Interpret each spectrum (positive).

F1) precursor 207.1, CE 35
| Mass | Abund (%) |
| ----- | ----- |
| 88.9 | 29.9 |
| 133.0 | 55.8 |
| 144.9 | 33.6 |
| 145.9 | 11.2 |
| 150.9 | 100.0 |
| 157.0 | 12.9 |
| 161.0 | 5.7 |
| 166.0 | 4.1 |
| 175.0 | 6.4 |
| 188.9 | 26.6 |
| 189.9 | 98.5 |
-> Ion formula probably C11H15N2O2+. The call may need more than this one scan. Observed at 29.3 min.

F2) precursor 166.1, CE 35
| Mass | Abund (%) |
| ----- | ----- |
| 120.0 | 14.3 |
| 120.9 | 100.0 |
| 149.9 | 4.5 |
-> Ion formula probably C9H12NO2+. The call may need more than this one scan. Observed at 29.4 min.

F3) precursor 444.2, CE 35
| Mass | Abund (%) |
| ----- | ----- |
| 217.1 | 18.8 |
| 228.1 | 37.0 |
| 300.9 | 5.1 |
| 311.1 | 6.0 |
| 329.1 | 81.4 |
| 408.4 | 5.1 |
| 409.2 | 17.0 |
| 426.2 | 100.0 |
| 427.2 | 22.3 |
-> Ion formula probably C19H34N5O7+. The call may need more than this one scan. Observed at 29.8 min.

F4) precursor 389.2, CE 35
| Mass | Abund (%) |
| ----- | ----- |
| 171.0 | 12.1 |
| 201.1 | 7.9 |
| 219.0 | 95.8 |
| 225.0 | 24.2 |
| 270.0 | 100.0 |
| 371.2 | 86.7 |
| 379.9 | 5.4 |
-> Ion formula probably C17H33N4O6+. The call may need more than this one scan. Observed at 29.8 min.

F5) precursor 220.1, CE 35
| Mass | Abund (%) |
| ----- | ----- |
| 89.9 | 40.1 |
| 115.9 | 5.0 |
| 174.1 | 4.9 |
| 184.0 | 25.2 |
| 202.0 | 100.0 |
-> Ion formula probably C9H18NO5+. The call may need more than this one scan. Observed at 30.3 min.

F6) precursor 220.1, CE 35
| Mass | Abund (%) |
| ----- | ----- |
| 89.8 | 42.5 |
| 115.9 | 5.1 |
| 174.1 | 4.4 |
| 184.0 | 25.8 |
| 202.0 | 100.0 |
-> Ion formula probably C9H18NO5+. The call may need more than this one scan. Observed at 30.3 min.

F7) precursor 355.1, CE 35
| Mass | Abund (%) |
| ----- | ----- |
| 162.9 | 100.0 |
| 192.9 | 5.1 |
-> Ion formula probably C16H19O9+. The call may need more than this one scan. Observed at 33.7 min.

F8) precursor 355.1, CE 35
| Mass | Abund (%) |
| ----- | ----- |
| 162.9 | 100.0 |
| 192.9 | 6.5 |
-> Ion formula probably C16H19O9+. The call may need more than this one scan. Observed at 33.8 min.

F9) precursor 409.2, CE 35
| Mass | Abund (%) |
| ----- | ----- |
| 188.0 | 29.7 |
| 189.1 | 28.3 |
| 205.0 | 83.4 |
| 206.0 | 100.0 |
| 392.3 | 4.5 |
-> Ion formula probably C22H25N4O4+. The call may need more than this one scan. Observed at 34.1 min.

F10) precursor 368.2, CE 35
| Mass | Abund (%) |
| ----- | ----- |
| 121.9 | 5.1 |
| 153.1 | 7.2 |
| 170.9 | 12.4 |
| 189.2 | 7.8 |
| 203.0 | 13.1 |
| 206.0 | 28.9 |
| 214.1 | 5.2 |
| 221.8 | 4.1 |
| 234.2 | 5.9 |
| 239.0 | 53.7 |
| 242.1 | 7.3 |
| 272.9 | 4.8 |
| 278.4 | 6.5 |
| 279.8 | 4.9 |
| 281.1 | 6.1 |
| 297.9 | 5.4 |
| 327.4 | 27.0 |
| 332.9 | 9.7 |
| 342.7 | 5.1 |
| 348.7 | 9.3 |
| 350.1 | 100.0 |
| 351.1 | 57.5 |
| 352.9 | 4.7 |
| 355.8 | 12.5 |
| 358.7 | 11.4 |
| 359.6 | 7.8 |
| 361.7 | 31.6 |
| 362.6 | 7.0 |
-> Ion formula probably C16H34NO8+. The call may need more than this one scan. Observed at 34.8 min.

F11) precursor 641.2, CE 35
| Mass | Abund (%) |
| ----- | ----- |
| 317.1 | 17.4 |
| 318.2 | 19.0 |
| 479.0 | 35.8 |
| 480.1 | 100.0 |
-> Ion formula probably C28H33O17+. The call may need more than this one scan. Estimated probability 0.61. Observed at 37.0 min.

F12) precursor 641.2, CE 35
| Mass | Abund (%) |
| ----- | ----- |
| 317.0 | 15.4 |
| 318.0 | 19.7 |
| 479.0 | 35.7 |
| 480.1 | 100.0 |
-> Ion formula probably C28H33O17+. The call may need more than this one scan. Observed at 37.1 min.

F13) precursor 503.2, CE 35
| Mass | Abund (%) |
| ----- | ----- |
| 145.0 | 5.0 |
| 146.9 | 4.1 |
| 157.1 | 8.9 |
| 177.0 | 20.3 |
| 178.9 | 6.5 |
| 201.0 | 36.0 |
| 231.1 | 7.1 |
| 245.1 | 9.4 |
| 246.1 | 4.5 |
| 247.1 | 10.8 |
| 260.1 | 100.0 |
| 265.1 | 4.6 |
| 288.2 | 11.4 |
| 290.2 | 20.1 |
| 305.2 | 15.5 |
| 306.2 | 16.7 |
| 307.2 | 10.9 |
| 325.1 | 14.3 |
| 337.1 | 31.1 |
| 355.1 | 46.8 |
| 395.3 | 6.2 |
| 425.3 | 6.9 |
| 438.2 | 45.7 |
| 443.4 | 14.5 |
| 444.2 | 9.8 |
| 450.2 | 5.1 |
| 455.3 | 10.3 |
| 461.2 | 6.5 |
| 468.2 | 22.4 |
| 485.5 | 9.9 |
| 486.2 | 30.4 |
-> Ion formula probably C24H39O11+. The call may need more than this one scan. Observed at 38.0 min.

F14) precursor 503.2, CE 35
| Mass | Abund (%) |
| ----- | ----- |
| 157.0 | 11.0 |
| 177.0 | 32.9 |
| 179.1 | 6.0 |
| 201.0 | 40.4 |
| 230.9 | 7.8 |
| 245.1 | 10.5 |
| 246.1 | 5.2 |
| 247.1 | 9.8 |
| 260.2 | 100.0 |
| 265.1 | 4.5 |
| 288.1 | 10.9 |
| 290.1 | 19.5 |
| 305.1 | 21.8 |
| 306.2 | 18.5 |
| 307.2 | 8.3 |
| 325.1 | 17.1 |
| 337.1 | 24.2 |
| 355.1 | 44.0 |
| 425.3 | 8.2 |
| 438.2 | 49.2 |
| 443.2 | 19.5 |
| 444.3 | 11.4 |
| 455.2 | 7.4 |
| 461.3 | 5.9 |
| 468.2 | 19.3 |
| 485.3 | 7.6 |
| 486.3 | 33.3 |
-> Ion formula probably C24H39O11+. The call may need more than this one scan. Observed at 38.2 min.

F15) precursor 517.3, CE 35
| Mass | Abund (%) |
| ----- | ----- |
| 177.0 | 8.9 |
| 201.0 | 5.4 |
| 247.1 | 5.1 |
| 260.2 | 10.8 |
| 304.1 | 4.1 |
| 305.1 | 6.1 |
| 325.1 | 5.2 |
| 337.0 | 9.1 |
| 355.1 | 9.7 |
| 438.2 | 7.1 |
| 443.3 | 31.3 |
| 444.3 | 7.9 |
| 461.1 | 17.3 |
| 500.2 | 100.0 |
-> Ion formula probably C25H41O11+. The call may need more than this one scan. Observed at 38.9 min.

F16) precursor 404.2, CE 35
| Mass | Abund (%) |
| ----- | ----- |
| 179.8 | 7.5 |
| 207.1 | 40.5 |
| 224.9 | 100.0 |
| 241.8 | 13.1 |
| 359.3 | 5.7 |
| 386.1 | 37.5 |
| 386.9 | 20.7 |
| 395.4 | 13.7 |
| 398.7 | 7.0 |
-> Ion formula probably C19H34NO8+. The call may need more than this one scan. The spectrum may be mixed. Observed at 39.3 min.

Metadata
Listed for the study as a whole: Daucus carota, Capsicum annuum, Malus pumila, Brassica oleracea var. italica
Mass spectrometer: LTQ-FT (Thermo Fisher Scientific)
Sample metadata: tissue: shoot; organism: Brassica rapa var. pekinensis; isolate: KDRI2022_SE62_KP005
Study: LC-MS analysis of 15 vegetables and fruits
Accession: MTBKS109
